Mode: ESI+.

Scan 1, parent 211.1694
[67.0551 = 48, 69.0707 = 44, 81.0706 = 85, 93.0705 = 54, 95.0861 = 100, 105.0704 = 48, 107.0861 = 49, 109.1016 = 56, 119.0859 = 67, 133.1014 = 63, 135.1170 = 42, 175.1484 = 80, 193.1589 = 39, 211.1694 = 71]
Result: Probably FA 13:1;O, C13H24O3, as [M+H-H2O]+. (p = 0.72). Collision energy 27.5.
Peaks:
211.1694 = C13H23O2+ precursor
193.1589 = C13H21O+
175.1484 = C13H19+
135.1170 = C10H15+
133.1014 = C10H13+
109.1016 = C8H13+
107.0861 = C8H11+
105.0704 = C8H9+
95.0861 = C7H11+
93.0705 = C7H9+
81.0706 = C6H9+
69.0707 = C5H9+
67.0551 = C5H7+

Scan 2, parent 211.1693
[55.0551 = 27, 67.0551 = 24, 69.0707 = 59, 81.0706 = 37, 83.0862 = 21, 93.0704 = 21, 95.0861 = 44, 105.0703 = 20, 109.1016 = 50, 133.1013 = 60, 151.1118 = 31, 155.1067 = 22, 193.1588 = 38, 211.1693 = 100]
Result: C13H23O2+; most likely C13H22O2 as [M+H]+. No structure assigned. (p = 0.71). Collision energy 27.5.
Peaks:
211.1693 = C13H23O2+ precursor
193.1588 = C13H21O+
155.1067 = C9H15O2+
151.1118 = C10H15O+
133.1013 = C10H13+
109.1016 = C8H13+
105.0703 = C8H9+
95.0861 = C7H11+
93.0704 = C7H9+
83.0862 = C6H11+
81.0706 = C6H9+
69.0707 = C5H9+
67.0551 = C5H7+
55.0551 = C4H7+

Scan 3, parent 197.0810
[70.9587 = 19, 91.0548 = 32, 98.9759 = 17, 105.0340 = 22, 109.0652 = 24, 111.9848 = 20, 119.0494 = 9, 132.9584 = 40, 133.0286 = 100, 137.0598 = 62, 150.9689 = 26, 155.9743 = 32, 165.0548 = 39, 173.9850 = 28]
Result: C10H13O4+; most likely C10H12O4 as [M+H]+. No structure assigned. (p = 0.84). Collision energy 27.5.
Peaks:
165.0548 = C9H9O3+
137.0598 = C8H9O2+
133.0286 = C8H5O2+
119.0494 = C8H7O+
109.0652 = C7H9O+
105.0340 = C7H5O+
91.0548 = C7H7+
Candidates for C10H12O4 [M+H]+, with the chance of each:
35% 4-[(E)-2-hydroxyethenyl]-2,6-dimethoxyphenol, COc1cc(C=CO)cc(OC)c1O
65% not listed

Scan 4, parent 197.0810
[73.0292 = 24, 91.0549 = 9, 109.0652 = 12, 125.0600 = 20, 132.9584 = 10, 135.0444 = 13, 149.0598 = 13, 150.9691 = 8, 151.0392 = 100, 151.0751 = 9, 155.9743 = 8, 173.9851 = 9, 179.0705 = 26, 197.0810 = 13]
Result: [M+H]+ of C10H12O4; best candidate, uncertain: beta-Hydroxypropiovanillone, COc1cc(C(=O)CCO)ccc1O. (p = 0.60). Collision energy 27.5.
Peaks:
197.0810 = C10H13O4+ precursor
179.0705 = C10H11O3+
151.0751 = C9H11O2+
151.0392 = C8H7O3+
149.0598 = C9H9O2+
135.0444 = C8H7O2+
125.0600 = C7H9O2+
109.0652 = C7H9O+
91.0549 = C7H7+
73.0292 = C3H5O2+
Candidates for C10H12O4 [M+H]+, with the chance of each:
60% beta-Hydroxypropiovanillone, COc1cc(C(=O)CCO)ccc1O
40% not listed

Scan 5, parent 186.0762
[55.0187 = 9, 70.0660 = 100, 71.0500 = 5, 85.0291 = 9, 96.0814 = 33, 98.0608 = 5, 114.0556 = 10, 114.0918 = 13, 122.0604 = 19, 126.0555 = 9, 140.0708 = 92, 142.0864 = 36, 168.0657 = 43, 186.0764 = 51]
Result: C8H12NO4+; most likely C8H11NO4 as [M+H]+. No structure assigned. Class: Carboxylic acids and derivatives. (p = 0.88). Collision energy 27.5.
Peaks:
186.0764 = C8H12NO4+ precursor
168.0657 = C8H10NO3+
142.0864 = C7H12NO2+
140.0708 = C7H10NO2+
126.0555 = C6H8NO2+
122.0604 = C7H8NO+
114.0918 = C6H12NO+
114.0556 = C5H8NO2+
98.0608 = C5H8NO+
96.0814 = C6H10N+
85.0291 = C4H5O2+
71.0500 = C4H7O+
70.0660 = C4H8N+
55.0187 = C3H3O+

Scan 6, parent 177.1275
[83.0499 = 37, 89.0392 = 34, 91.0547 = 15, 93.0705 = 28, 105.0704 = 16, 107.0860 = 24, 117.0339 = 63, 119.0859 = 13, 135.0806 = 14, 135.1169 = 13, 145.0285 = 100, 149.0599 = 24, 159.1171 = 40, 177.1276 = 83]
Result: Ion formula C12H17O+; adduct and structure open. (p = 1.00). Collision energy 27.5.
Peaks:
177.1276 = C12H17O+ precursor
159.1171 = C12H15+
135.1169 = C10H15+
135.0806 = C9H11O+
119.0859 = C9H11+
107.0860 = C8H11+
105.0704 = C8H9+
93.0705 = C7H9+
91.0547 = C7H7+
89.0392 = C7H5+
83.0499 = C5H7O+

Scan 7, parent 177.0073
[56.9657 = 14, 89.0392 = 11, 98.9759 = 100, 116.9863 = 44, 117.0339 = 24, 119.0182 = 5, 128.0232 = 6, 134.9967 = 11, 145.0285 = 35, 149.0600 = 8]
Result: Likely calcium adduct ion: CaC4H9O5+. (p = 0.76). Collision energy 27.5.

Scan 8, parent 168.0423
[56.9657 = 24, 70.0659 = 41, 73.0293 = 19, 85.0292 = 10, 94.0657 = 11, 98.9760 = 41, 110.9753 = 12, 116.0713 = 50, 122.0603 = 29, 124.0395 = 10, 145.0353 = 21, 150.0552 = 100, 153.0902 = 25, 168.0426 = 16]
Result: Mass differences fit H3PO4 to 70.0659. Small ions: 124.0395 C6H6NO2+, 116.0713 C5H10NO2+, 85.0292 C4H5O2+. Collision energy 27.5.

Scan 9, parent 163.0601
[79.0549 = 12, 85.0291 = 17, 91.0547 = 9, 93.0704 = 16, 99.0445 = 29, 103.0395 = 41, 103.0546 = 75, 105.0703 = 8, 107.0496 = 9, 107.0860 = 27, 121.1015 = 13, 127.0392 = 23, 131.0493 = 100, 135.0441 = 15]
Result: Mass differences fit 2 H2O to 127.0392, C2H4O2 to 103.0395, CH2O2 + H2O to 99.0445. Small ions: 103.0395 C4H7O3+, 99.0445 C5H7O2+, 93.0704 C7H9+, 91.0547 C7H7+, 85.0291 C4H5O2+, 79.0549 C6H7+. Collision energy 27.5.

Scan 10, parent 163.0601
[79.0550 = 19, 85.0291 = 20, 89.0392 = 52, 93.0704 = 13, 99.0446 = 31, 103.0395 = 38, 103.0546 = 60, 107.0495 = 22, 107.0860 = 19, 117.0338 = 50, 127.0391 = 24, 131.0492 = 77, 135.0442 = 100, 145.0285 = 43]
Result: Best ion formula, uncertain: C6H11O5+. This spectrum alone may not be enough to confirm it. Some main peaks are unassigned, so the spectrum may be mixed. Collision energy 27.5.

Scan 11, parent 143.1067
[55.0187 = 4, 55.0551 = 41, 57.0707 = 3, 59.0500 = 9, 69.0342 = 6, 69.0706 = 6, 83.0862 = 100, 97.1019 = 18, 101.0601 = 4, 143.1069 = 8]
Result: C8H15O2+; most likely C8H14O2 as [M+H]+. No structure assigned. (p = 0.78). Collision energy 27.5.
Peaks:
143.1069 = C8H15O2+ precursor
97.1019 = C7H13+
83.0862 = C6H11+
69.0706 = C5H9+
69.0342 = C4H5O+
59.0500 = C3H7O+
55.0551 = C4H7+
Candidates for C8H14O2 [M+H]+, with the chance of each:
7% gamma-Octanolactone, CCCCC1CCC(=O)O1
6% CCCC1CCCC(=O)O1
4% 6-ethyl-4-methyloxan-2-one, CCC1CC(C)CC(=O)O1
3% 5-butan-2-yloxolan-2-one, CCC(C)C1CCC(=O)O1
80% not listed

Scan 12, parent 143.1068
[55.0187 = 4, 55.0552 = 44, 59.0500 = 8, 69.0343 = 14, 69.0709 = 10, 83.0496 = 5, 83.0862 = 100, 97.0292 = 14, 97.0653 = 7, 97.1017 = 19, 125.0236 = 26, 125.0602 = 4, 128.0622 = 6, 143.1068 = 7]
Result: C8H15O2+; most likely C8H14O2 as [M+H]+. No structure assigned. (p = 0.79). Collision energy 27.5.
Peaks:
143.1068 = C8H15O2+ precursor
97.1017 = C7H13+
97.0653 = C6H9O+
83.0862 = C6H11+
83.0496 = C5H7O+
69.0709 = C5H9+
69.0343 = C4H5O+
59.0500 = C3H7O+
55.0552 = C4H7+
Candidates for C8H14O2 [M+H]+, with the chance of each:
7% gamma-Octanolactone, CCCCC1CCC(=O)O1
6% CCCC1CCCC(=O)O1
4% 6-ethyl-4-methyloxan-2-one, CCC1CC(C)CC(=O)O1
3% 5-butan-2-yloxolan-2-one, CCC(C)C1CCC(=O)O1
80% not listed

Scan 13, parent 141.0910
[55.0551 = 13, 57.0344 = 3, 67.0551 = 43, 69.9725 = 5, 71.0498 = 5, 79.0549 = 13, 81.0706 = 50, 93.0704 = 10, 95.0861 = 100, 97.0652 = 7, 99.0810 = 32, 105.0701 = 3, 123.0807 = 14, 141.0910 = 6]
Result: C8H13O2+; most likely C8H12O2 as [M+H]+. No structure assigned. (p = 0.78). Collision energy 27.5.
Peaks:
141.0910 = C8H13O2+ precursor
123.0807 = C8H11O+
99.0810 = C6H11O+
97.0652 = C6H9O+
95.0861 = C7H11+
93.0704 = C7H9+
81.0706 = C6H9+
79.0549 = C6H7+
71.0498 = C4H7O+
67.0551 = C5H7+
55.0551 = C4H7+

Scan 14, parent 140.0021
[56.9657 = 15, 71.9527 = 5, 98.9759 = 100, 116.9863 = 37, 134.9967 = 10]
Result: Likely inorganic or metal-containing ion. (p = 0.80). Collision energy 27.5.

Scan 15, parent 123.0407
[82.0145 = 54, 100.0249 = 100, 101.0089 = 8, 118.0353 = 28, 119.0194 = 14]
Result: Likely magnesium adduct ion: MgC4H7N2O+. (p = 0.82). Collision energy 27.5.

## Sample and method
Source given for the study: Melia azedarach
Instrument: Q Exactive
Study: Reference metabolome of Melia azedarach, several tissues, redundant spectra removed
